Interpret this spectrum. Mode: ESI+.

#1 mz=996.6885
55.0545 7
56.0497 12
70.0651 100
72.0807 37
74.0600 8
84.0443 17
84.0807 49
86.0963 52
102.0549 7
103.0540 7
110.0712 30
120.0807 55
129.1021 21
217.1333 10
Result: A weak lead: CAR 18:1;O4, C25H47NO8, [2M+NH4]+. Another ion of the same compound would help confirm this. It comes off at 299 s.
Assigned peaks: 55.0545 C4H7+; 56.0497 C3H6N+; 70.0651 C4H8N+; 72.0807 C4H10N+; 74.0600 C3H8NO+; 84.0443 C4H6NO+; 84.0807 C5H10N+; 86.0963 C5H12N+; 102.0549 C4H8NO2+; 103.0540 C8H7+; 110.0712 C5H8N3+; 217.1333 C13H17N2O+

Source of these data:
Source: Mus musculus
Instrument: Q Exactive
Material: liver
Genotype: wild type
Extract: 70% methanol
Project: BAAT knockout mouse metabolome
Repository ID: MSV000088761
